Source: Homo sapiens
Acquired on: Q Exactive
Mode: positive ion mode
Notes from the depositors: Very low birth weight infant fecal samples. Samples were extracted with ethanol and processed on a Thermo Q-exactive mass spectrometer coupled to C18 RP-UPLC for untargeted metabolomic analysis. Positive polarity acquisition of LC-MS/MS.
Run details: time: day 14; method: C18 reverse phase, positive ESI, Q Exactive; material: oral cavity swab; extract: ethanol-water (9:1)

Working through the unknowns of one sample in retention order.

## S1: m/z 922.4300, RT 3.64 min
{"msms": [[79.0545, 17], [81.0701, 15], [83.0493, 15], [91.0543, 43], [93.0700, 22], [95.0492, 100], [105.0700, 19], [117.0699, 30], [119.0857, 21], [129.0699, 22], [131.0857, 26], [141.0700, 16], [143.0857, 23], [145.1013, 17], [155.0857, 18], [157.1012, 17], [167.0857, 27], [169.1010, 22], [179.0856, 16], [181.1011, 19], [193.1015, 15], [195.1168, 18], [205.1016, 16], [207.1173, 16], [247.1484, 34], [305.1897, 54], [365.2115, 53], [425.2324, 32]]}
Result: Small ions: 169.1010 C13H13+, 157.1012 C12H13+, 155.0857 C12H11+, 145.1013 C11H13+, 143.0857 C11H11+, 141.0700 C11H9+, 131.0857 C10H11+, 129.0699 C10H9+, 119.0857 C9H11+, 117.0699 C9H9+, 105.0700 C8H9+, 93.0700 C7H9+, 91.0543 C7H7+, 83.0493 C5H7O+, 81.0701 C6H9+, 79.0545 C6H7+.

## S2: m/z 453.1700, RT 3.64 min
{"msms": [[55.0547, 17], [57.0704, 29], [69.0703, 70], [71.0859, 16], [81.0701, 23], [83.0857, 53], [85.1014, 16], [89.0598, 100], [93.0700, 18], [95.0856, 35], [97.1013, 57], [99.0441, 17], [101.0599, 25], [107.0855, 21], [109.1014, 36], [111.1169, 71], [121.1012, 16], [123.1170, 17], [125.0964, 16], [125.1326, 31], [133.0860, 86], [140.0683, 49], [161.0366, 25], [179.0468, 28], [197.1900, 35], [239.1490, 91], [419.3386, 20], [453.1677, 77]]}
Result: Small ions: 125.1326 C9H17+, 125.0964 C8H13O+, 123.1170 C9H15+, 121.1012 C9H13+, 111.1169 C8H15+, 109.1014 C8H13+, 107.0855 C8H11+, 101.0599 C5H9O2+, 97.1013 C7H13+, 95.0856 C7H11+, 93.0700 C7H9+, 89.0598 C4H9O2+, 85.1014 C6H13+, 83.0857 C6H11+, 81.0701 C6H9+, 71.0859 C5H11+, 69.0703 C5H9+, 57.0704 C4H9+, 55.0547 C4H7+.

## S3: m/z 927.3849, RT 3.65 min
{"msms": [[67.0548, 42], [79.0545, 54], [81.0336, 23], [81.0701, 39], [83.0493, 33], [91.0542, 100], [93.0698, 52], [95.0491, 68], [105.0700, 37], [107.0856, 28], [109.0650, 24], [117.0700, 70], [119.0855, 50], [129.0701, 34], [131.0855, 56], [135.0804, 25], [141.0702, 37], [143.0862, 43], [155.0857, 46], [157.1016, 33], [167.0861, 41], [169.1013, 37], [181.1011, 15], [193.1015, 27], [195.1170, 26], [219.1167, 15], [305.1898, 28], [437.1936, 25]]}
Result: Small ions: 169.1013 C13H13+, 157.1016 C12H13+, 155.0857 C12H11+, 143.0862 C11H11+, 141.0702 C11H9+, 131.0855 C10H11+, 129.0701 C10H9+, 119.0855 C9H11+, 117.0700 C9H9+, 109.0650 C7H9O+, 107.0856 C8H11+, 105.0700 C8H9+, 93.0698 C7H9+, 91.0542 C7H7+, 83.0493 C5H7O+, 81.0701 C6H9+, 81.0336 C5H5O+, 79.0545 C6H7+, 67.0548 C5H7+.

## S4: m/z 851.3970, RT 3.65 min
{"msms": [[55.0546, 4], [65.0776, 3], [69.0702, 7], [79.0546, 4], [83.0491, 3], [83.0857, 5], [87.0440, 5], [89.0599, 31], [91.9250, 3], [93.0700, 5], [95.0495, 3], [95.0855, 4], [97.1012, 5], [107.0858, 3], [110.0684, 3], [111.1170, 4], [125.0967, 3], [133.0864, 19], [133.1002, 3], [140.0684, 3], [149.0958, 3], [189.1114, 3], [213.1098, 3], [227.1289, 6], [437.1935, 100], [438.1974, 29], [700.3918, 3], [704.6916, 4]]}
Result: Small ions: 133.0864 C6H13O3+, 89.0599 C4H9O2+, 87.0440 C4H7O2+, 69.0702 C5H9+.

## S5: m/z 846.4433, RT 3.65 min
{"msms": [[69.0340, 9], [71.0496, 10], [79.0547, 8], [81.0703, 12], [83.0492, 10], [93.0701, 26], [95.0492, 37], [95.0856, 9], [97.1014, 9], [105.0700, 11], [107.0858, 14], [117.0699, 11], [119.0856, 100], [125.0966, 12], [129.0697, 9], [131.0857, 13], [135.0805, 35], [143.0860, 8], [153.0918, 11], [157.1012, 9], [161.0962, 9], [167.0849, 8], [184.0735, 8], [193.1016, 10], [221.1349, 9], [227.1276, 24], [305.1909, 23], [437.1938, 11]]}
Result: Small ions: 157.1012 C12H13+, 153.0918 C9H13O2+, 143.0860 C11H11+, 131.0857 C10H11+, 129.0697 C10H9+, 125.0966 C8H13O+, 119.0856 C9H11+, 117.0699 C9H9+, 107.0858 C8H11+, 105.0700 C8H9+, 97.1014 C7H13+, 95.0856 C7H11+, 93.0701 C7H9+, 81.0703 C6H9+, 79.0547 C6H7+, 71.0496 C4H7O+, 69.0340 C4H5O+.

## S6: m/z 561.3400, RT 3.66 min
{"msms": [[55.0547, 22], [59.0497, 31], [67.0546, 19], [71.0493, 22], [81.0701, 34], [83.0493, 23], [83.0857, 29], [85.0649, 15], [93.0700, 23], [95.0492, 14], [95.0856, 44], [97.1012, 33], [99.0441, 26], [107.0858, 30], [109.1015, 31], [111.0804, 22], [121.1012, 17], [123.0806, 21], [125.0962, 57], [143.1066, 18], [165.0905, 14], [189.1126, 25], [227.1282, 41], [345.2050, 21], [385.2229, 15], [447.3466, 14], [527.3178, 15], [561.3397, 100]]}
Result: Best ion formula, uncertain: C30H50NaO8+. Another ion of the same compound would help confirm this.
Peak formulas, by exact mass: m/z 561.3397 C30H50NaO8+ precursor; m/z 385.2229 C20H33O7+; m/z 227.1282 C12H19O4+; m/z 189.1126 C9H17O4+; m/z 165.0905 C10H13O2+; m/z 143.1066 C8H15O2+; m/z 125.0962 C8H13O+; m/z 123.0806 C8H11O+; m/z 121.1012 C9H13+; m/z 111.0804 C7H11O+; m/z 109.1015 C8H13+; m/z 107.0858 C8H11+; m/z 99.0441 C5H7O2+; m/z 97.1012 C7H13+; m/z 95.0856 C7H11+; m/z 95.0492 C6H7O+; m/z 93.0700 C7H9+; m/z 85.0649 C5H9O+; m/z 83.0857 C6H11+; m/z 83.0493 C5H7O+; m/z 81.0701 C6H9+; m/z 71.0493 C4H7O+; m/z 67.0546 C5H7+; m/z 59.0497 C3H7O+; m/z 55.0547 C4H7+

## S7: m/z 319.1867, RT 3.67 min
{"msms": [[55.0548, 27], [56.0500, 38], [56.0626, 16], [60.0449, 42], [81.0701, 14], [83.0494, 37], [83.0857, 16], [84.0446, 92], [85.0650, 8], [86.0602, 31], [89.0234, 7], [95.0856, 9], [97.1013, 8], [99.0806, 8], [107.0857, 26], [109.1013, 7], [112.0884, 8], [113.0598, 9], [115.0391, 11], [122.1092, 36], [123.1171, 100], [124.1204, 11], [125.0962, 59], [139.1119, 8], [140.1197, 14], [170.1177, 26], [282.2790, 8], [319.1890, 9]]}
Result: C17H28NaO4+; most likely C17H28O4 as [M+Na]+. No structure assigned. A better scan would help confirm this.
Peak formulas, by exact mass: m/z 319.1890 C17H28NaO4+ precursor; m/z 139.1119 C9H15O+; m/z 125.0962 C8H13O+; m/z 123.1171 C9H15+; m/z 115.0391 C5H7O3+; m/z 113.0598 C6H9O2+; m/z 109.1013 C8H13+; m/z 107.0857 C8H11+; m/z 99.0806 C6H11O+; m/z 97.1013 C7H13+; m/z 95.0856 C7H11+; m/z 89.0234 C3H5O3+; m/z 85.0650 C5H9O+; m/z 83.0857 C6H11+; m/z 83.0494 C5H7O+; m/z 81.0701 C6H9+; m/z 55.0548 C4H7+

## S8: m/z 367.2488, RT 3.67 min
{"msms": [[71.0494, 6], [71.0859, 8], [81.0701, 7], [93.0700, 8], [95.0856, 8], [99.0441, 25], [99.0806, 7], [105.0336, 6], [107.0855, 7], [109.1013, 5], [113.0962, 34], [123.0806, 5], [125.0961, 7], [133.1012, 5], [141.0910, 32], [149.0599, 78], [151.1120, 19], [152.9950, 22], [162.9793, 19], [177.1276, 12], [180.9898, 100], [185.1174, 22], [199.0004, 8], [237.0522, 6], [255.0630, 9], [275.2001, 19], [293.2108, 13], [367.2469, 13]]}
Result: C21H35O5+; most likely C21H34O5 as [M+H]+. No structure assigned. A better scan would help confirm this.
Peak formulas, by exact mass: m/z 367.2469 C21H35O5+ precursor; m/z 293.2108 C18H29O3+; m/z 275.2001 C18H27O2+; m/z 185.1174 C10H17O3+; m/z 177.1276 C12H17O+; m/z 151.1120 C10H15O+; m/z 149.0599 C9H9O2+; m/z 141.0910 C8H13O2+; m/z 133.1012 C10H13+; m/z 125.0961 C8H13O+; m/z 123.0806 C8H11O+; m/z 113.0962 C7H13O+; m/z 109.1013 C8H13+; m/z 107.0855 C8H11+; m/z 105.0336 C7H5O+; m/z 99.0806 C6H11O+; m/z 99.0441 C5H7O2+; m/z 95.0856 C7H11+; m/z 93.0700 C7H9+; m/z 81.0701 C6H9+; m/z 71.0859 C5H11+; m/z 71.0494 C4H7O+

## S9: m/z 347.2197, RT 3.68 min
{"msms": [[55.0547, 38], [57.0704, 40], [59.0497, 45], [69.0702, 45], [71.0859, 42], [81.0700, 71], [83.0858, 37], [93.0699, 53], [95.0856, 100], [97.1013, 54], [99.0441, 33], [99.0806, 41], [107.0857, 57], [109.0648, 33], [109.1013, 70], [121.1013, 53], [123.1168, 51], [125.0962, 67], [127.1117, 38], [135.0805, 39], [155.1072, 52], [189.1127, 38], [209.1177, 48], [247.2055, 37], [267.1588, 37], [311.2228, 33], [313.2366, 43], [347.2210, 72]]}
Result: C19H32NaO4+; most likely C19H32O4 as [M+Na]+. No structure assigned. A better scan would help confirm this.
Peak formulas, by exact mass: m/z 347.2210 C19H32NaO4+ precursor; m/z 311.2228 C18H31O4+; m/z 267.1588 C15H23O4+; m/z 247.2055 C17H27O+; m/z 209.1177 C12H17O3+; m/z 189.1127 C9H17O4+; m/z 155.1072 C9H15O2+; m/z 135.0805 C9H11O+; m/z 127.1117 C8H15O+; m/z 125.0962 C8H13O+; m/z 123.1168 C9H15+; m/z 121.1013 C9H13+; m/z 109.1013 C8H13+; m/z 109.0648 C7H9O+; m/z 107.0857 C8H11+; m/z 99.0806 C6H11O+; m/z 99.0441 C5H7O2+; m/z 97.1013 C7H13+; m/z 95.0856 C7H11+; m/z 93.0699 C7H9+; m/z 83.0858 C6H11+; m/z 81.0700 C6H9+; m/z 71.0859 C5H11+; m/z 69.0702 C5H9+; m/z 59.0497 C3H7O+; m/z 57.0704 C4H9+; m/z 55.0547 C4H7+

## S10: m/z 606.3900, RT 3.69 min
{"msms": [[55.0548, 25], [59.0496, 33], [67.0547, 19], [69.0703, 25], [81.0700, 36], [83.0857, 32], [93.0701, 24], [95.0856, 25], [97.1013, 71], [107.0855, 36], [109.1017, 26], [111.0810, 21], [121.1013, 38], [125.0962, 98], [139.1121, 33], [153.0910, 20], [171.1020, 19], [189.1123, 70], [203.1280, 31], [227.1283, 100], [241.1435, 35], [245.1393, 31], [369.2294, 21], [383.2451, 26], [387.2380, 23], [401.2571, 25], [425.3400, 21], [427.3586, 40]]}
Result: Small ions: 171.1020 C9H15O3+, 139.1121 C9H15O+, 121.1013 C9H13+, 111.0810 C7H11O+, 109.1017 C8H13+, 107.0855 C8H11+, 97.1013 C7H13+, 95.0856 C7H11+, 93.0701 C7H9+, 83.0857 C6H11+, 81.0700 C6H9+, 69.0703 C5H9+, 67.0547 C5H7+, 59.0496 C3H7O+, 55.0548 C4H7+. Formula candidates: C34H57NO6P+ (score 0.19, explains 100%).

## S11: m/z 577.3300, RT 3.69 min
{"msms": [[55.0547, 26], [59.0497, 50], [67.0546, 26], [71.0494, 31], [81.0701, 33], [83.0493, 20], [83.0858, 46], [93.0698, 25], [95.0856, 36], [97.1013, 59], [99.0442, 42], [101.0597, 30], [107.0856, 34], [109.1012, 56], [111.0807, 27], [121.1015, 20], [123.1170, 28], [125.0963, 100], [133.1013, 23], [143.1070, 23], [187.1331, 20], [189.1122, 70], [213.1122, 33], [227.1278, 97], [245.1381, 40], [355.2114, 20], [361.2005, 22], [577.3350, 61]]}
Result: Small ions: 143.1070 C8H15O2+, 133.1013 C10H13+, 125.0963 C8H13O+, 123.1170 C9H15+, 121.1015 C9H13+, 111.0807 C7H11O+, 109.1012 C8H13+, 107.0856 C8H11+, 99.0442 C5H7O2+, 97.1013 C7H13+, 95.0856 C7H11+, 93.0698 C7H9+, 83.0858 C6H11+, 83.0493 C5H7O+, 81.0701 C6H9+, 71.0494 C4H7O+, 67.0546 C5H7+, 59.0497 C3H7O+, 55.0547 C4H7+. Formula candidates: C39H45O4+ (score 0.30, explains 95%).

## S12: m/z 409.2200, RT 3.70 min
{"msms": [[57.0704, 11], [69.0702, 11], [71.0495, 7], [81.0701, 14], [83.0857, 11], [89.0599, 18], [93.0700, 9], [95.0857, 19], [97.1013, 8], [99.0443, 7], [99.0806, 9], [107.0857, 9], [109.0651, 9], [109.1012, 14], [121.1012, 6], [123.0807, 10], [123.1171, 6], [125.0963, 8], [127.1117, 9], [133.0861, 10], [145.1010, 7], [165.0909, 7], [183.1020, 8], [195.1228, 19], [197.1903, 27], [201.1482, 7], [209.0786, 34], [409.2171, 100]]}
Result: Small ions: 145.1010 C11H13+, 133.0861 C6H13O3+, 125.0963 C8H13O+, 123.1171 C9H15+, 123.0807 C8H11O+, 121.1012 C9H13+, 109.1012 C8H13+, 109.0651 C7H9O+, 107.0857 C8H11+, 99.0806 C6H11O+, 99.0443 C5H7O2+, 97.1013 C7H13+, 95.0857 C7H11+, 93.0700 C7H9+, 89.0599 C4H9O2+, 83.0857 C6H11+, 81.0701 C6H9+, 71.0495 C4H7O+, 69.0702 C5H9+, 57.0704 C4H9+. Formula candidates: C20H34NaO7+ (score 0.21, explains 100%).

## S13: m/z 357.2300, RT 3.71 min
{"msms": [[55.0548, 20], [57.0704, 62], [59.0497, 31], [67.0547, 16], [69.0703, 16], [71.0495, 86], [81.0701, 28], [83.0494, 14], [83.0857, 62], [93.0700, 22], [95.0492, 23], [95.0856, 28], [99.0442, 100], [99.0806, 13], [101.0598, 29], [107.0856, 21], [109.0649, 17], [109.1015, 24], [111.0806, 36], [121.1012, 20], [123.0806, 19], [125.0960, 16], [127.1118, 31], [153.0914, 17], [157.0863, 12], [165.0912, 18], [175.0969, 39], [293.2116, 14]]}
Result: Small ions: 157.0863 C8H13O3+, 123.0806 C8H11O+, 121.1012 C9H13+, 111.0806 C7H11O+, 109.1015 C8H13+, 109.0649 C7H9O+, 107.0856 C8H11+, 99.0806 C6H11O+, 99.0442 C5H7O2+, 95.0856 C7H11+, 95.0492 C6H7O+, 93.0700 C7H9+, 83.0857 C6H11+, 83.0494 C5H7O+, 81.0701 C6H9+, 71.0495 C4H7O+, 69.0703 C5H9+, 67.0547 C5H7+, 59.0497 C3H7O+, 57.0704 C4H9+, 55.0548 C4H7+.

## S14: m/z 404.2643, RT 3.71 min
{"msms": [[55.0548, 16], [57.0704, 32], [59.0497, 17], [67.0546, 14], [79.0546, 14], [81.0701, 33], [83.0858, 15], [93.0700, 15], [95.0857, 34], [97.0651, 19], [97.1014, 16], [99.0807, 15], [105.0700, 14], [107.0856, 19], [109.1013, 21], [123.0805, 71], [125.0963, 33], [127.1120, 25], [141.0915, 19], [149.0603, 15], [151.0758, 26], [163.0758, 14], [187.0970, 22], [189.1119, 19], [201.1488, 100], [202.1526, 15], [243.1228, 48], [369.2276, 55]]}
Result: C20H38NO7+; most likely C20H34O7 as [M+NH4]+. No structure assigned.
Peak formulas, by exact mass: m/z 369.2276 C20H33O6+; m/z 243.1228 C12H19O5+; m/z 201.1488 C11H21O3+; m/z 189.1119 C9H17O4+; m/z 187.0970 C9H15O4+; m/z 163.0758 C10H11O2+; m/z 151.0758 C9H11O2+; m/z 149.0603 C9H9O2+; m/z 141.0915 C8H13O2+; m/z 127.1120 C8H15O+; m/z 125.0963 C8H13O+; m/z 123.0805 C8H11O+; m/z 109.1013 C8H13+; m/z 107.0856 C8H11+; m/z 105.0700 C8H9+; m/z 99.0807 C6H11O+; m/z 97.1014 C7H13+; m/z 97.0651 C6H9O+; m/z 95.0857 C7H11+; m/z 93.0700 C7H9+; m/z 83.0858 C6H11+; m/z 81.0701 C6H9+; m/z 79.0546 C6H7+; m/z 67.0546 C5H7+; m/z 59.0497 C3H7O+; m/z 57.0704 C4H9+; m/z 55.0548 C4H7+

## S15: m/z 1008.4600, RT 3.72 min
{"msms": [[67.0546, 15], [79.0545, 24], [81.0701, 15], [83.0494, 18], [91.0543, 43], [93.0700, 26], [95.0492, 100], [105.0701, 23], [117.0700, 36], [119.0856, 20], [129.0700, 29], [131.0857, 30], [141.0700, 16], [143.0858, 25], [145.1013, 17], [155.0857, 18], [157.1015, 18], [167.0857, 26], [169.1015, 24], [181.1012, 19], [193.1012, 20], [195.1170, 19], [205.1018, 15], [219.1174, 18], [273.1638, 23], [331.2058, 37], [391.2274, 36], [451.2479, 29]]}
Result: Small ions: 169.1015 C13H13+, 157.1015 C12H13+, 155.0857 C12H11+, 145.1013 C11H13+, 143.0858 C11H11+, 141.0700 C11H9+, 131.0857 C10H11+, 129.0700 C10H9+, 119.0856 C9H11+, 117.0700 C9H9+, 105.0701 C8H9+, 95.0492 C6H7O+, 93.0700 C7H9+, 91.0543 C7H7+, 83.0494 C5H7O+, 81.0701 C6H9+, 79.0545 C6H7+, 67.0546 C5H7+.

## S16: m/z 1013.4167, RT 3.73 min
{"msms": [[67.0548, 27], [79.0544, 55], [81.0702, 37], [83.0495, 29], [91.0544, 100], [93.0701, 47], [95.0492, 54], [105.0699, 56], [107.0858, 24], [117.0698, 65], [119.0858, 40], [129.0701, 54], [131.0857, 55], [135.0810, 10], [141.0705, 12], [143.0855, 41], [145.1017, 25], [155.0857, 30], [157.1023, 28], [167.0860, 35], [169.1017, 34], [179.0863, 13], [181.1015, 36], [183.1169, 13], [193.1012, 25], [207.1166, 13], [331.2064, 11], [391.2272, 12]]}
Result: Small ions: 169.1017 C13H13+, 155.0857 C12H11+, 145.1017 C11H13+, 143.0855 C11H11+, 141.0705 C11H9+, 135.0810 C9H11O+, 131.0857 C10H11+, 129.0701 C10H9+, 119.0858 C9H11+, 117.0698 C9H9+, 107.0858 C8H11+, 105.0699 C8H9+, 93.0701 C7H9+, 91.0544 C7H7+, 83.0495 C5H7O+, 81.0702 C6H9+, 79.0544 C6H7+, 67.0548 C5H7+.

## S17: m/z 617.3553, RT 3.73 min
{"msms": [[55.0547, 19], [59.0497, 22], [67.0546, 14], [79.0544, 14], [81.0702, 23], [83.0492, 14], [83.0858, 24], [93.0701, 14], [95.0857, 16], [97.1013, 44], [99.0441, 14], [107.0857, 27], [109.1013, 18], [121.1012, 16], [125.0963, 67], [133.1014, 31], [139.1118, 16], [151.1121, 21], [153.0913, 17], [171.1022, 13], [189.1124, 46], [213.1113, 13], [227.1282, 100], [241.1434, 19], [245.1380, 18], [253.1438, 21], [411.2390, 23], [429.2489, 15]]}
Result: Best ion formula, uncertain: C31H53O12+.
Peak formulas, by exact mass: m/z 429.2489 C22H37O8+; m/z 411.2390 C22H35O7+; m/z 253.1438 C14H21O4+; m/z 245.1380 C12H21O5+; m/z 241.1434 C13H21O4+; m/z 227.1282 C12H19O4+; m/z 213.1113 C11H17O4+; m/z 189.1124 C9H17O4+; m/z 171.1022 C9H15O3+; m/z 153.0913 C9H13O2+; m/z 151.1121 C10H15O+; m/z 139.1118 C9H15O+; m/z 133.1014 C10H13+; m/z 125.0963 C8H13O+; m/z 121.1012 C9H13+; m/z 109.1013 C8H13+; m/z 107.0857 C8H11+; m/z 99.0441 C5H7O2+; m/z 97.1013 C7H13+; m/z 95.0857 C7H11+; m/z 93.0701 C7H9+; m/z 83.0858 C6H11+; m/z 83.0492 C5H7O+; m/z 81.0702 C6H9+; m/z 79.0544 C6H7+; m/z 67.0546 C5H7+; m/z 59.0497 C3H7O+; m/z 55.0547 C4H7+

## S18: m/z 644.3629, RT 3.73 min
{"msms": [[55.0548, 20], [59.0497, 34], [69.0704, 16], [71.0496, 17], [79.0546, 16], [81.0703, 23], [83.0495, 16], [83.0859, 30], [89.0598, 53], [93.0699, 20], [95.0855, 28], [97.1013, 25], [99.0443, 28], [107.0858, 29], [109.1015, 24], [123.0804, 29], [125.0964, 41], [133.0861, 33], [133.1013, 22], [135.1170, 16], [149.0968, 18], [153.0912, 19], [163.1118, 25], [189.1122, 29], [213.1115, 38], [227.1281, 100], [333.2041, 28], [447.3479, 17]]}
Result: Small ions: 149.0968 C10H13O+, 135.1170 C10H15+, 133.1013 C10H13+, 133.0861 C6H13O3+, 125.0964 C8H13O+, 109.1015 C8H13+, 107.0858 C8H11+, 99.0443 C5H7O2+, 97.1013 C7H13+, 95.0855 C7H11+, 93.0699 C7H9+, 89.0598 C4H9O2+, 83.0859 C6H11+, 83.0495 C5H7O+, 81.0703 C6H9+, 79.0546 C6H7+, 71.0496 C4H7O+, 69.0704 C5H9+, 59.0497 C3H7O+, 55.0548 C4H7+. Formula candidates: C32H54NO12+ (score 0.43, explains 95%).

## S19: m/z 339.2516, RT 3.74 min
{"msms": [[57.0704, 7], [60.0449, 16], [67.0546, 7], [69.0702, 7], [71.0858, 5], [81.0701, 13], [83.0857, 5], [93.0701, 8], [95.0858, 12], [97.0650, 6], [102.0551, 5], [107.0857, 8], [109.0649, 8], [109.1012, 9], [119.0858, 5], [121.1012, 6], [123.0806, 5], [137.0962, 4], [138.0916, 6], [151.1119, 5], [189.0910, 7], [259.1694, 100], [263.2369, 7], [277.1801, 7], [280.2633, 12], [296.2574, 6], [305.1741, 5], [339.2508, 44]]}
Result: C20H35O4+; most likely C20H34O4 as [M+H]+. No structure assigned. A better scan would help confirm this.
Peak formulas, by exact mass: m/z 339.2508 C20H35O4+ precursor; m/z 277.1801 C17H25O3+; m/z 263.2369 C18H31O+; m/z 259.1694 C17H23O2+; m/z 151.1119 C10H15O+; m/z 137.0962 C9H13O+; m/z 123.0806 C8H11O+; m/z 121.1012 C9H13+; m/z 119.0858 C9H11+; m/z 109.1012 C8H13+; m/z 109.0649 C7H9O+; m/z 107.0857 C8H11+; m/z 97.0650 C6H9O+; m/z 95.0858 C7H11+; m/z 93.0701 C7H9+; m/z 83.0857 C6H11+; m/z 81.0701 C6H9+; m/z 71.0858 C5H11+; m/z 69.0702 C5H9+; m/z 67.0546 C5H7+; m/z 57.0704 C4H9+
